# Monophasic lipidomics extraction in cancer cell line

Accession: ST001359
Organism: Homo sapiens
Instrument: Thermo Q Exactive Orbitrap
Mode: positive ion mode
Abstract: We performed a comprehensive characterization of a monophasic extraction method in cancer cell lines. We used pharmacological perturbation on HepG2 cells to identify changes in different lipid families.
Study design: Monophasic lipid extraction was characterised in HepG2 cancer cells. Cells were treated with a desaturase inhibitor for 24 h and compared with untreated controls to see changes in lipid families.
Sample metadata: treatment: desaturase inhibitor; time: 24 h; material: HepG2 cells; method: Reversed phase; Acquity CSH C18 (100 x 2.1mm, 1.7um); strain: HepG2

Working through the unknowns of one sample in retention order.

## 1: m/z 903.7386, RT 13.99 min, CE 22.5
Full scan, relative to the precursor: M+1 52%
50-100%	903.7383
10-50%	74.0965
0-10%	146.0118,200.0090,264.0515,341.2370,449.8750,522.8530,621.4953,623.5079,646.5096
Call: Composition C57H100NaO6+; not identified further. A better scan would help confirm this.

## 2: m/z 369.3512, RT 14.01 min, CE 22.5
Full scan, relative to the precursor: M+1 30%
50-100%	369.3512 [C27H45+ precursor]
10-50%	161.1332 [C12H17+]
0-10%	76.0391,95.0861 [C7H11+],102.9173,109.1021 [C8H13+],128.1428,135.1176 [C10H15+],147.1168 [C11H15+],163.1481 [C12H19+]
Call: [M+H-H2O]+ of C27H46O; a weak lead is Cholesterol, CC(C)CCCC(C)C1CCC2C3CC=C4CC(O)CCC4(C)C3CCC12C or something close to it. Class: Steroids and steroid derivatives. (p = 0.53).
Candidates, with the chance of each: Cholesterol, CC(C)CCCC(C)C1CCC2C3CC=C4CC(O)CCC4(C)C3CCC12C as [M+H-H2O]+ (0.20) | CC(C)=CCCC(C)C1CCC2C3CC=C4CCCCC4(C)C3CCC12C as [M+H]+ (0.11) | CCCCCCC(C)C1CCC2C3CC=C4CC(O)CCC4(C)C3CCC12C as [M+H-H2O]+ (0.06) | 5beta-cholestane-3alpha,7alpha-diol, CC(C)CCCC(C)C1CCC2C3C(O)CC4CC(O)CCC4(C)C3CCC12C as [M+H-2H2O]+ (0.05) | CC(CCC(C)(C)C)C1CCC2C3CC=C4CC(O)CCC4(C)C3CCC12C as [M+H-H2O]+ (0.03) | none of these (0.55)

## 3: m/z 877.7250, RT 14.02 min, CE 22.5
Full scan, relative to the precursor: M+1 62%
50-100%	877.7250 [C55H98NaO6+ precursor]
0-10%	88.1124,408.7393,533.7949,577.5167,595.4767,597.4817 [C37H66NaO4+],621.4838 [C39H66NaO4+],663.6305 [C43H83O4+]
Call: Ion formula probably C55H98NaO6+. A better scan would help confirm this. (p = 0.84)

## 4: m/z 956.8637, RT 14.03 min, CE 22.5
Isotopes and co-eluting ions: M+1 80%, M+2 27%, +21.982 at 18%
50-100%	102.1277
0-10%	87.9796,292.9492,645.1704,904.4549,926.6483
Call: Ion formula probably C61H114NO6+. (p = 0.75)

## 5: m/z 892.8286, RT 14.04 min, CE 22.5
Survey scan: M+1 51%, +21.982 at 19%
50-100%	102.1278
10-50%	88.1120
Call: Ion formula probably C56H110NO6+. (p = 0.83)

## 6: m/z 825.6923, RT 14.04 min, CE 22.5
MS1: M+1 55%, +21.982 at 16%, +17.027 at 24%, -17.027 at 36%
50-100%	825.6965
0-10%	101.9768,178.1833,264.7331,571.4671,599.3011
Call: Composition C51H94NaO6+; not identified further. This ion alone may not settle the call.

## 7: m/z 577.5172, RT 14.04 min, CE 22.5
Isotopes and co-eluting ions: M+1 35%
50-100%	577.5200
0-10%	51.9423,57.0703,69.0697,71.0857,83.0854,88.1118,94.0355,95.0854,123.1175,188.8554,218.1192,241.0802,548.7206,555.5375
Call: Composition C37H69O4+; not identified further. A better scan would help confirm this.

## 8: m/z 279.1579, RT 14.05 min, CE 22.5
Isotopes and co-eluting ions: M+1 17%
50-100%	149.0234 [C8H5O3+]
0-10%	57.0702,205.0859
Call: [M+H]+ of C16H22O4; a weak lead is Dibutyl phthalate, CCCCOC(=O)c1ccccc1C(=O)OCCCC or something close to it. Class: Benzene and substituted derivatives. (p = 0.57).
Candidates for C16H22O4 [M+H]+, with the chance of each: Dibutyl phthalate, CCCCOC(=O)c1ccccc1C(=O)OCCCC (0.44) | Diisobutyl phthalate, CC(C)COC(=O)c1ccccc1C(=O)OCC(C)C (0.08) | Octyl hydrogen phthalate, CCCCCCCCOC(=O)c1ccccc1C(=O)O (0.04) | none of these (0.44)

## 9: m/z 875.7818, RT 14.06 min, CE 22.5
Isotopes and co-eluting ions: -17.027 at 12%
50-100%	575.5040 [C37H67O4+],576.5032,577.5187 [C37H69O4+],578.5203,601.5140 [C34H69N2O6+],602.5185
10-50%	81.0699 [C6H9+],95.0853 [C7H11+],109.1011 [C8H13+],574.4966 [C37H66O4+•],579.5242,580.5313 [C36H70NO4+],604.5397
0-10%	69.0702 [C5H9+],71.0854 [C5H11+],71.9399,93.0480,97.1009 [C7H13+],121.1016 [C9H13+],160.9072,181.9491,266.2056,314.2758,340.2911,341.2950 [C23H37N2+],355.3027,382.2014,384.8488,551.4906,603.5333,604.7738,696.9416,715.0762
Call: Composition C54H103N2O6+; not identified further. This ion alone may not settle the call. (p = 0.97)

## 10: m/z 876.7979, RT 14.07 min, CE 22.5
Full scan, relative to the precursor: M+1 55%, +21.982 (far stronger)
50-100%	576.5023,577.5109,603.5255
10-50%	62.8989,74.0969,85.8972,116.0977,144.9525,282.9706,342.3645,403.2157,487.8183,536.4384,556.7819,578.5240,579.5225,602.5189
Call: Composition C55H106NO6+; not identified further.

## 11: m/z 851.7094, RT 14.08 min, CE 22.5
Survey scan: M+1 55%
50-100%	851.7095 [C53H96NaO6+ precursor]
0-10%	60.0812,75.1043,90.0323,95.0852 [C7H11+],569.4524 [C35H62NaO4+],577.5144 [C35H70NaO4+],595.4719 [C37H64NaO4+],599.5026
Call: C53H96NaO6+; most likely C53H96O6 as [M+Na]+. No structure assigned. Class: Glycerolipids. A better scan would help confirm this. (p = 0.79)

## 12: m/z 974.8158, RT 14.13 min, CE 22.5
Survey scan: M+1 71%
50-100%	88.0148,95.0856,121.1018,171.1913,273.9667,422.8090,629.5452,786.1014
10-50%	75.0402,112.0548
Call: Ion formula probably C63H108NO6+. Much of the strong signal is not assigned to this ion.

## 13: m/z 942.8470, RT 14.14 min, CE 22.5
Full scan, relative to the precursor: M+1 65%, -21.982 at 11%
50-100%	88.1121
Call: Ion formula probably C60H112NO6+. (p = 0.72)

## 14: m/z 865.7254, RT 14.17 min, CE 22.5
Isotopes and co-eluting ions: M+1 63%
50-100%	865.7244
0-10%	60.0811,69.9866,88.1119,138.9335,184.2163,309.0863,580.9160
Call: Composition C54H98NaO6+; not identified further. This ion alone may not settle the call.

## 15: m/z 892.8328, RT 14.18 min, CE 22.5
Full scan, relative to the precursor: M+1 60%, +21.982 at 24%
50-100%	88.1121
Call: Ion formula probably C56H110NO6+. A better scan would help confirm this. (p = 0.73)

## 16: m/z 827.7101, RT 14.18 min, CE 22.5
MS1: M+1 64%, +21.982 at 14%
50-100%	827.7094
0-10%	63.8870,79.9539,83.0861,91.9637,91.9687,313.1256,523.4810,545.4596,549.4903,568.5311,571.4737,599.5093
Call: Composition C51H96NaO6+; not identified further. This ion alone may not settle the call.
